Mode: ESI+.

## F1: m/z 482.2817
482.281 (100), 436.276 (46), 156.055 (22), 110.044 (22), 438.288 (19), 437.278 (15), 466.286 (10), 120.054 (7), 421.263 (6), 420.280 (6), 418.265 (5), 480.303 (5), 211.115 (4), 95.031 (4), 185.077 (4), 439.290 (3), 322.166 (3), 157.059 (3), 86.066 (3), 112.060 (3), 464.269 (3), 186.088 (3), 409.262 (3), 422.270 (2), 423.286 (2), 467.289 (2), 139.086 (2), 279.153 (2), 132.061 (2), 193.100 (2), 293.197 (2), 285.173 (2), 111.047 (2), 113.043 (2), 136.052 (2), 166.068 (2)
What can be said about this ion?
Precursor loses CH2O2 to 436.276, CH2O2 + H2O to 418.265. RT = 3.3 min

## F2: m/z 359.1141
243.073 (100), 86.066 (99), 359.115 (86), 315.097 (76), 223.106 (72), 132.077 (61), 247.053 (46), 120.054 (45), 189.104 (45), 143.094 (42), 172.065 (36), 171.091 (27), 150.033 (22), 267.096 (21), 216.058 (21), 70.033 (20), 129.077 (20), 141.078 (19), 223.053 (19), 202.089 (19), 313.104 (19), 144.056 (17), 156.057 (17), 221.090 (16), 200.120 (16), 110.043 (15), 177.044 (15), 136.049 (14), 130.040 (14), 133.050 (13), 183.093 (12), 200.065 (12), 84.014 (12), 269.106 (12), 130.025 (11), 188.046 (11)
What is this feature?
Small ions: 171.091 C11H11N2+, 130.040 C7H4N3+. RT = 2.6 min

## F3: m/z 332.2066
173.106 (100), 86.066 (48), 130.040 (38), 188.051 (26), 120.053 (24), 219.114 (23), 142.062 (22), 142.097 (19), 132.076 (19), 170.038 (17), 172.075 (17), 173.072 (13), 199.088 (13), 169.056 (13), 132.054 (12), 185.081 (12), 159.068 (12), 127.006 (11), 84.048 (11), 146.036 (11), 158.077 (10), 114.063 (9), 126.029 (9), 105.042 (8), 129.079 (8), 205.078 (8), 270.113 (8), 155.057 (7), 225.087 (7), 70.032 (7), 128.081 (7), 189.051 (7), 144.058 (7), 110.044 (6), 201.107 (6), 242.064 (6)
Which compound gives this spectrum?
Small ions: 173.106 C11H13N2+, 142.097 C6H12N3O+, 130.040 C7H4N3+. RT = 2.8 min

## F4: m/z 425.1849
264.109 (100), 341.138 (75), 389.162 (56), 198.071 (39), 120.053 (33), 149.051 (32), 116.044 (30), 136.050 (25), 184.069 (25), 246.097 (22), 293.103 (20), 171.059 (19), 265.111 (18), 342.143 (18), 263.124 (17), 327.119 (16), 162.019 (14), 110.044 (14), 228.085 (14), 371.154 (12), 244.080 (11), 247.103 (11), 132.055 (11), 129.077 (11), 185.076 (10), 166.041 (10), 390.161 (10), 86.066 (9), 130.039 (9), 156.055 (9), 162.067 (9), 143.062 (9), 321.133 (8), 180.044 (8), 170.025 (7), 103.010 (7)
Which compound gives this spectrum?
Precursor loses 2 H2O to 389.162. Small ions: 132.055 C7H6N3+, 130.039 C7H4N3+. RT = 2.6 min

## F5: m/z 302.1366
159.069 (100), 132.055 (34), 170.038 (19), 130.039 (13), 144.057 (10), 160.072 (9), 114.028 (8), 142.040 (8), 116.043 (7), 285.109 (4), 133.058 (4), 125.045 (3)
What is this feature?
Small ions: 132.055 C7H6N3+, 130.039 C7H4N3+. RT = 2.6 min

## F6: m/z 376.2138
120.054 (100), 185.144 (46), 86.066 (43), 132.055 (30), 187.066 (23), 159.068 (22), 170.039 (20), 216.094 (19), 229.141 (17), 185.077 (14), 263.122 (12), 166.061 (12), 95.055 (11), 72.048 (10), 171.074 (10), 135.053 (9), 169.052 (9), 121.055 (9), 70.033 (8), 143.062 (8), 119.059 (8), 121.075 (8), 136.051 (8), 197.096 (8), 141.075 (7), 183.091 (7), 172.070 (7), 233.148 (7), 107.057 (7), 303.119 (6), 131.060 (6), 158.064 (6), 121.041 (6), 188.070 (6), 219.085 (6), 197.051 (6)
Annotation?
Small ions: 132.055 C7H6N3+, 131.060 C8H7N2+. RT = 3.0 min

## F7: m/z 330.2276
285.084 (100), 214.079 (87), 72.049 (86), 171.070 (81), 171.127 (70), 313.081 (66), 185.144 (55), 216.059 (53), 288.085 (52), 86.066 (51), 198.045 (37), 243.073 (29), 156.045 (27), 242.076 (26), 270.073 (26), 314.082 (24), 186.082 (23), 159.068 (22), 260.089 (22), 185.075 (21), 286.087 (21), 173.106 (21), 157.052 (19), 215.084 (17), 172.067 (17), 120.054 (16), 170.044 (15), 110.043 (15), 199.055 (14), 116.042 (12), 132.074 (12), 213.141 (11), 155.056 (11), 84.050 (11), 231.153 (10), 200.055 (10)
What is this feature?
Tentative composition C17H32NO5+. Some main peaks are unassigned, so the spectrum may be mixed. RT = 2.7 min

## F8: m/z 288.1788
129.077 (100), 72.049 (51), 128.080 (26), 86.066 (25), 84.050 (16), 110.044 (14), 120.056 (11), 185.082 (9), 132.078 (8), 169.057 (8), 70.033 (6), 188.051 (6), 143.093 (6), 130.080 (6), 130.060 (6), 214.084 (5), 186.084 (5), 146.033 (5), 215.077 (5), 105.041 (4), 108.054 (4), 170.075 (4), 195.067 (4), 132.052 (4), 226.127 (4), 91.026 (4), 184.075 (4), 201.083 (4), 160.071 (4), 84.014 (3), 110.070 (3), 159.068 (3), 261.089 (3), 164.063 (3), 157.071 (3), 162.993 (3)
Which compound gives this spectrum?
Likely magnesium adduct ion: MgC13H28O5+. Confidence 0.64. RT = 2.4 min

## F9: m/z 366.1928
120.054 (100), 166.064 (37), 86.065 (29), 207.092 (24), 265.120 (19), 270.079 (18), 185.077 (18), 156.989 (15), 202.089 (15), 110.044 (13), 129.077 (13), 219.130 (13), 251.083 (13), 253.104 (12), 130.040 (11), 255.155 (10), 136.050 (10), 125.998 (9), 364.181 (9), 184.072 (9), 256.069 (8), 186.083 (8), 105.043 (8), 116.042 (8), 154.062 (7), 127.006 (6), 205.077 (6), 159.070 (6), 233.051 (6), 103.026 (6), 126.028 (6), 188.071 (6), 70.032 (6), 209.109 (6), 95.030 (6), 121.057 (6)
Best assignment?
Small ions: 130.040 C7H4N3+. RT = 2.9 min

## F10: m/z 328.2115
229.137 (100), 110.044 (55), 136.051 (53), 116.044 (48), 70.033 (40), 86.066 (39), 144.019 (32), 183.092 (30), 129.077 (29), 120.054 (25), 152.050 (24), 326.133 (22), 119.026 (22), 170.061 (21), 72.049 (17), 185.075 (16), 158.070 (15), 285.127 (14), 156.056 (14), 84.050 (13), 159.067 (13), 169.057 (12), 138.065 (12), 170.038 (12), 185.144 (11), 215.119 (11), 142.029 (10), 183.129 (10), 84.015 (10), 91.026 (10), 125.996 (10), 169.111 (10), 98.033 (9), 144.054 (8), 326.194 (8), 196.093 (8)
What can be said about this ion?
Small ions: 138.065 C6H8N3O+. RT = 2.5 min

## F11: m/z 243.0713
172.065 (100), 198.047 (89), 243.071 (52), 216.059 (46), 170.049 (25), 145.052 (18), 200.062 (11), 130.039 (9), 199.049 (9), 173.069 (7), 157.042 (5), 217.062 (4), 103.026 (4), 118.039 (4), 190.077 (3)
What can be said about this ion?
Precursor loses HCN to 216.059. RT = 3.1 min

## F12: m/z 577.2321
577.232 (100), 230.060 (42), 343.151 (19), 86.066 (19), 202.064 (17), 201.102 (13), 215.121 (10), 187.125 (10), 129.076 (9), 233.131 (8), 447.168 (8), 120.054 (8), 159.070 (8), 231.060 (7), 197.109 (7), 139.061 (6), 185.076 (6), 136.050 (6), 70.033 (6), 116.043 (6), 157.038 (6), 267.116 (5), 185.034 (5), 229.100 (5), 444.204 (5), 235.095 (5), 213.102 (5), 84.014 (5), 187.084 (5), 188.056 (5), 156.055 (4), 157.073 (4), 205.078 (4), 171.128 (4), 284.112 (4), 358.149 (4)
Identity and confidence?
No annotation. RT = 2.8 min

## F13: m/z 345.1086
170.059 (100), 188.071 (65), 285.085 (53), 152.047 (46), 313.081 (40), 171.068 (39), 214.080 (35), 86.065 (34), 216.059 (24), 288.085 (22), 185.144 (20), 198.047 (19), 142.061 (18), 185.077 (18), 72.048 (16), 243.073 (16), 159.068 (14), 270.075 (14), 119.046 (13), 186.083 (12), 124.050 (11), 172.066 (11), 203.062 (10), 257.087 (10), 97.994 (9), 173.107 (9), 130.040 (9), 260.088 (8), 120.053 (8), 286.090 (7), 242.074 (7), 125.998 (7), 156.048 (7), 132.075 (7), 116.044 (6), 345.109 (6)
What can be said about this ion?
Precursor loses CH4O to 313.081, C2H5NO2 to 270.075. Small ions: 173.107 C11H13N2+, 142.061 C5H8N3O2+, 130.040 C7H4N3+, 124.050 C5H6N3O+. RT = 2.9 min

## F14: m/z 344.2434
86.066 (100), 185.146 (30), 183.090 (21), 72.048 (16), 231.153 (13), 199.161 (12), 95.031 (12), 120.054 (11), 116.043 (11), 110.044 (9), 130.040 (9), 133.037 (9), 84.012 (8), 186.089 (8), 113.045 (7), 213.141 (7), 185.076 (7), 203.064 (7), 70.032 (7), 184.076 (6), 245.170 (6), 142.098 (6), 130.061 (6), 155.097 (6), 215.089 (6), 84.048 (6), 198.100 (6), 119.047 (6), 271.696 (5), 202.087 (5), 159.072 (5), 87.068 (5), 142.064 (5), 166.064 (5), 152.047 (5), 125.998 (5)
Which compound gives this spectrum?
Tentative composition C18H34NO5+. Some main peaks are unassigned, so the spectrum may be mixed. RT = 2.9 min

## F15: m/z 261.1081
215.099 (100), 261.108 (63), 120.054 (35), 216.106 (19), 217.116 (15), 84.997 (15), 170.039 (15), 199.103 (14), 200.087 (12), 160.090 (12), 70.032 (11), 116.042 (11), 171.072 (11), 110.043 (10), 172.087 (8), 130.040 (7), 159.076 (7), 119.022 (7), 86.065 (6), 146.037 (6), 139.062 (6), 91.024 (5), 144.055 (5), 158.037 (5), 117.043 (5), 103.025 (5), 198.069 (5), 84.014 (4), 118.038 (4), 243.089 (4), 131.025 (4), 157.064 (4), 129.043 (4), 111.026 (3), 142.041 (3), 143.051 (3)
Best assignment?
Small ions: 159.076 C6H11N2O3+, 144.055 C8H6N3+, 130.040 C7H4N3+. RT = 2.6 min

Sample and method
Source given for the study: Several mushrooms species
Acquired on: impact HD
Material: mushroom fruiting body tissue
Setting: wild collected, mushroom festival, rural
Extract: methanol
Project: Mount Pisgah Mushrooms 2019 Samples
Keywords: Mushrooms, Mount Pisgah
